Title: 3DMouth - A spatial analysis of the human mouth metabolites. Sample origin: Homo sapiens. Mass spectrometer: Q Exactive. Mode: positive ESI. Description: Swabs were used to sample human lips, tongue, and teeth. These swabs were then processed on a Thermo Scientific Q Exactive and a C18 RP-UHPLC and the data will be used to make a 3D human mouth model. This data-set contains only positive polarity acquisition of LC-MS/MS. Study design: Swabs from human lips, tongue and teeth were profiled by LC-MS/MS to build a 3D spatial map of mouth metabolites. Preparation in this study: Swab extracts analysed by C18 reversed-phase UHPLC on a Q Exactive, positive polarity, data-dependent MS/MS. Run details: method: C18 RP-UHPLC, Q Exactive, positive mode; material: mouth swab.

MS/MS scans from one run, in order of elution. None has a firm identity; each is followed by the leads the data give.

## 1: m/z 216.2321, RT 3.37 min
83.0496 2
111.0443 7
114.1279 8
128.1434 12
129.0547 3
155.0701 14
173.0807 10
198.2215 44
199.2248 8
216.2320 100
Neutral losses: H2O to 198.2215. Small ions: 128.1434 C8H18N+, 114.1279 C7H16N+. No confident formula. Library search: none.

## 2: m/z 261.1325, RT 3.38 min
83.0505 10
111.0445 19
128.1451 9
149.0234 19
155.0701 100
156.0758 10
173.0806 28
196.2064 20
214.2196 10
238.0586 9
Reads as magnesium adduct ion (MgC12H19N3O2+). (p = 0.65)

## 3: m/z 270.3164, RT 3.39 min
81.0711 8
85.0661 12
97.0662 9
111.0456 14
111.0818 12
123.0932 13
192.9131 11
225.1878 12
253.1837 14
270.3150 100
Ion formula probably C18H40N+. This scan alone may not settle the call.

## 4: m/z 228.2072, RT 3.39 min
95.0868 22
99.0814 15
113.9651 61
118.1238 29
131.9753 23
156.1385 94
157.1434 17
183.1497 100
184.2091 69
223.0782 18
Neutral losses: C2H7N to 183.1497. Ion formula probably C12H26N3O+. This scan alone may not settle the call.

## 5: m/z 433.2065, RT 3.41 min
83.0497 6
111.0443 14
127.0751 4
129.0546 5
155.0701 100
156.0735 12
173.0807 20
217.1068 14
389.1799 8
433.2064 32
Fragments: 173.0807 C8H13O4+, 155.0701 C8H11O3+. Tentatively 1,4,7,14,17,20-hexaoxacyclohexacosane-8,13,21,26-tetrone, O=C1CCCCC(=O)OCCOCCOC(=O)CCCCC(=O)OCCOCCO1 (C20H32O10, [M+H]+). Likely class: Carboxylic acids and derivatives. (p = 0.67).
Candidates for C20H32O10 [M+H]+, with the chance of each: 1,4,7,14,17,20-hexaoxacyclohexacosane-8,13,21,26-tetrone, O=C1CCCCC(=O)OCCOCCOC(=O)CCCCC(=O)OCCOCCO1 67% | none of these 33%

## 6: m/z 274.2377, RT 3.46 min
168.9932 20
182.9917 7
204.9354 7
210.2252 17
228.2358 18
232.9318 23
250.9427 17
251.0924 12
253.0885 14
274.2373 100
Ion formula probably C15H32NO3+. This scan alone may not settle the call.

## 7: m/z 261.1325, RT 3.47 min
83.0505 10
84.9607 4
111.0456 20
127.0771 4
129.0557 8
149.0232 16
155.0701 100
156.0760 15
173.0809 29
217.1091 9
Reads as magnesium adduct ion (MgC12H19N3O2+). (p = 0.65)

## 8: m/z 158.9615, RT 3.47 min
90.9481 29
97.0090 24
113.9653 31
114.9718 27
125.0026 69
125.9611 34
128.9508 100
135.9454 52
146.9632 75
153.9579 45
Likely inorganic or metal-containing ion. (p = 0.80)

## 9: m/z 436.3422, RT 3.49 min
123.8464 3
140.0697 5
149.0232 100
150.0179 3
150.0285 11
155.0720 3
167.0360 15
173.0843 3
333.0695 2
Likely formula C26H42O4 ([M+NH4]+, ion C26H46NO4+). Likely class: Benzene and substituted derivatives. (p = 0.83).
Candidates for C26H42O4 [M+NH4]+, with the chance of each: Dinonyl phthalate, CCCCCCCCCOC(=O)c1ccccc1C(=O)OCCCCCCCCC 10% | dinonan-2-yl benzene-1,3-dicarboxylate, CCCCCCCC(C)OC(=O)c1cccc(C(=O)OC(C)CCCCCCC)c1 3% | Di(2,6-dimethyl-4-heptyl) phthalate, CC(C)CC(CC(C)C)OC(=O)c1ccccc1C(=O)OC(CC(C)C)CC(C)C 3% | none of these 84%

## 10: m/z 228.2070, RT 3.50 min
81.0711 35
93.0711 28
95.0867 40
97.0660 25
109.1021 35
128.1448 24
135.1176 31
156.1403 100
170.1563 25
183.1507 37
Neutral losses: C2H7N to 183.1507. Ion formula probably C12H26N3O+. This spectrum alone may not be enough to confirm it. (p = 0.70)

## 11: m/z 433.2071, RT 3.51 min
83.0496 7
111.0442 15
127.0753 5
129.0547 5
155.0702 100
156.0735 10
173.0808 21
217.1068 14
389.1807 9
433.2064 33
Tentatively 1,4,7,14,17,20-hexaoxacyclohexacosane-8,13,21,26-tetrone, O=C1CCCCC(=O)OCCOCCOC(=O)CCCCC(=O)OCCOCCO1 (C20H32O10, [M+H]+). Likely class: Carboxylic acids and derivatives. (p = 0.67).
Candidates for C20H32O10 [M+H]+, with the chance of each: 1,4,7,14,17,20-hexaoxacyclohexacosane-8,13,21,26-tetrone, O=C1CCCCC(=O)OCCOCCOC(=O)CCCCC(=O)OCCOCCO1 67% | none of these 33%

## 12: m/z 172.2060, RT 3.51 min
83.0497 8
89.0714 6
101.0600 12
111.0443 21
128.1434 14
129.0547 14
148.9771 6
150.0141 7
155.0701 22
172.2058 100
Ion formula probably C11H26N+. This spectrum alone may not be enough to confirm it.

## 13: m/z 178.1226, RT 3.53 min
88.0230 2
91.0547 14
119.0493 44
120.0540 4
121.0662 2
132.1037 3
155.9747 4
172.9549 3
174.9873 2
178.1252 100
Neutral losses: C3H9N to 119.0493. Candidate ion formulas, none certain: C11H16NO+ (62% of fragment height). The first would be C11H15NO as [M+H]+. If C11H16NO+: peaks explained: 121.0662 C8H9O+, 119.0493 C8H7O+, 91.0547 C7H7+. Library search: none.

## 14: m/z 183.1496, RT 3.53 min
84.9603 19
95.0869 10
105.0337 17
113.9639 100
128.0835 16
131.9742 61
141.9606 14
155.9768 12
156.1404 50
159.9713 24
Neutral losses: HCN to 156.1404. Ion formula probably C10H19N2O+. This spectrum alone may not be enough to confirm it. Some main peaks are unassigned, so the spectrum may be mixed.

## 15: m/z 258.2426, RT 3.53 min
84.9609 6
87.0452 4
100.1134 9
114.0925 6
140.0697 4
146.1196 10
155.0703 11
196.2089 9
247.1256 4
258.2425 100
Likely formula C15H31NO2 ([M+H]+, ion C15H32NO2+).

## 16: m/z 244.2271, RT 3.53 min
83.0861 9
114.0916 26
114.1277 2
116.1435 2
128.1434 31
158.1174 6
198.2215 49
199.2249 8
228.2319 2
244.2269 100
Neutral losses: CH2O2 to 198.2215. Likely formula C14H29NO2 ([M+H]+, ion C14H30NO2+). This scan alone may not settle the call. (p = 0.78)

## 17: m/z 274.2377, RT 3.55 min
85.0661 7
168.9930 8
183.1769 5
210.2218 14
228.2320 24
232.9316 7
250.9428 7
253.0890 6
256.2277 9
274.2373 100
Neutral losses: H2O to 256.2277, CH2O2 to 228.2320, CH2O2 + H2O to 210.2218. Likely formula C15H31NO3 ([M+H]+, ion C15H32NO3+). Likely class: Carboxylic acids and derivatives. (p = 0.82)

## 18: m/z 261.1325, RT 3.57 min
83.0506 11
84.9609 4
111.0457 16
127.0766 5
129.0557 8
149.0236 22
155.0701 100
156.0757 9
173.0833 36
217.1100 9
Reads as magnesium adduct ion (MgC12H19N3O2+). (p = 0.65)

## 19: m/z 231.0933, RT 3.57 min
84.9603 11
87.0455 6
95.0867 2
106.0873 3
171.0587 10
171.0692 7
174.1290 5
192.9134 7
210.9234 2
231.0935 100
No confident formula. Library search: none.

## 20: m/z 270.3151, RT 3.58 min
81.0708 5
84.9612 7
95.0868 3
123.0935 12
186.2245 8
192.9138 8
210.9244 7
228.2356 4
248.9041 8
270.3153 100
Ion formula probably C18H40N+. This scan alone may not settle the call.

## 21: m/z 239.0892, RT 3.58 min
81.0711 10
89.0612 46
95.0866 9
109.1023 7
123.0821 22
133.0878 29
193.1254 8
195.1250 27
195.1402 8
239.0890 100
Tentatively Lactone G (AA-DEG), O=C1CCCCC(=O)OCCOCCO1 (C10H16O5, [M+Na]+). This ion alone may not settle the call. (p = 0.58)

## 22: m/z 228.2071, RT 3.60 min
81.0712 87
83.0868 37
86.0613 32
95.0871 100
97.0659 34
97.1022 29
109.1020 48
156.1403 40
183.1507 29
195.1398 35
Neutral losses: C2H7N to 183.1507. Ion formula probably C12H26N3O+. This spectrum alone may not be enough to confirm it. (p = 0.70)

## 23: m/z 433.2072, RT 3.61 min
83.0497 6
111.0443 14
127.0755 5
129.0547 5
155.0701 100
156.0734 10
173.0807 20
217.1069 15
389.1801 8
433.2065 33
Tentatively 1,4,7,14,17,20-hexaoxacyclohexacosane-8,13,21,26-tetrone, O=C1CCCCC(=O)OCCOCCOC(=O)CCCCC(=O)OCCOCCO1 (C20H32O10, [M+H]+). Likely class: Carboxylic acids and derivatives. (p = 0.67).
Candidates for C20H32O10 [M+H]+, with the chance of each: 1,4,7,14,17,20-hexaoxacyclohexacosane-8,13,21,26-tetrone, O=C1CCCCC(=O)OCCOCCOC(=O)CCCCC(=O)OCCOCCO1 67% | none of these 33%

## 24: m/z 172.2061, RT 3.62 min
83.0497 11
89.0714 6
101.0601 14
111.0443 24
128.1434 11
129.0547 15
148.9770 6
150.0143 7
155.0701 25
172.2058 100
Ion formula probably C11H26N+. This spectrum alone may not be enough to confirm it.

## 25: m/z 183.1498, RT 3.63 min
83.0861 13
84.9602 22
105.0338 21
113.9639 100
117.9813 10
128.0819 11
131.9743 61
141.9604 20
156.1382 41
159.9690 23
Ion formula probably C10H19N2O+. This spectrum alone may not be enough to confirm it. Some main peaks are unassigned, so the spectrum may be mixed.

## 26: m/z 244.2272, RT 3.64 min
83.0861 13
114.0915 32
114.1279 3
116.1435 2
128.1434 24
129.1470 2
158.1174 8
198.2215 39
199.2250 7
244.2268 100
Neutral losses: CH2O2 to 198.2215. Likely formula C14H29NO2 ([M+H]+, ion C14H30NO2+). Likely class: Carboxylic acids and derivatives. This scan alone may not settle the call. (p = 0.92)

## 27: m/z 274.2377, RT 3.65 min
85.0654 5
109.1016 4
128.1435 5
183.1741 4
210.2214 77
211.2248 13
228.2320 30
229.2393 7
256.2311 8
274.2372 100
Neutral losses: CH2O2 to 228.2320, CH2O2 + H2O to 210.2214. Likely formula C15H31NO3 ([M+H]+, ion C15H32NO3+). This scan alone may not settle the call. (p = 0.81)

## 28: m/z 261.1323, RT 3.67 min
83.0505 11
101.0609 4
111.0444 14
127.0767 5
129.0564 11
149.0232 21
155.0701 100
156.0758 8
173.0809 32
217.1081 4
Reads as magnesium adduct ion (MgC12H19N3O2+). (p = 0.65)

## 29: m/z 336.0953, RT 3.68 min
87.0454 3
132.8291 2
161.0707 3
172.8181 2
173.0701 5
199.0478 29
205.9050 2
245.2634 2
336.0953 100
Likely formula C16H15N3O4 ([M+Na]+, ion C16H15N3NaO4+). This scan alone may not settle the call. (p = 0.89)

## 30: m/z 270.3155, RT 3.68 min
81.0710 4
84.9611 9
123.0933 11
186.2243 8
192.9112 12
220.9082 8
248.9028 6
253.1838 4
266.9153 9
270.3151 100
Ion formula probably C18H40N+. This scan alone may not settle the call.

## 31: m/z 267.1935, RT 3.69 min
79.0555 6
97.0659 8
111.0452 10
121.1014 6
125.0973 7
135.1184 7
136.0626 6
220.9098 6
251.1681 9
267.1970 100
Ion formula probably C16H27O3+. This spectrum alone may not be enough to confirm it. (p = 0.67)

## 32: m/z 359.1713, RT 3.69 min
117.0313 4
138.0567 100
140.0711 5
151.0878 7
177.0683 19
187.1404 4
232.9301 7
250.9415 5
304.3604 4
Ion formula probably C18H23N4O4+. (p = 0.52)

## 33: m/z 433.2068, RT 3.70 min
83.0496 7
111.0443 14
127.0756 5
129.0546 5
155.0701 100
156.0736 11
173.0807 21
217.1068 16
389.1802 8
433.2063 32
Peaks explained: 389.1802 C18H29O9+, 217.1068 C10H17O5+, 173.0807 C8H13O4+, 155.0701 C8H11O3+, 111.0443 C6H7O2+, 83.0496 C5H7O+. Tentatively 1,4,7,14,17,20-hexaoxacyclohexacosane-8,13,21,26-tetrone, O=C1CCCCC(=O)OCCOCCOC(=O)CCCCC(=O)OCCOCCO1 (C20H32O10, [M+H]+). Likely class: Carboxylic acids and derivatives. (p = 0.67).
Candidates for C20H32O10 [M+H]+, with the chance of each: 1,4,7,14,17,20-hexaoxacyclohexacosane-8,13,21,26-tetrone, O=C1CCCCC(=O)OCCOCCOC(=O)CCCCC(=O)OCCOCCO1 67% | none of these 33%

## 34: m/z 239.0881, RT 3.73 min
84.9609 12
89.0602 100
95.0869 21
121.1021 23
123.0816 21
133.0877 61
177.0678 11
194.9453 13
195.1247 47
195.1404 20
Small ions: 95.0869 C7H11+, 89.0602 C4H9O2+. No confident formula. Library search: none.
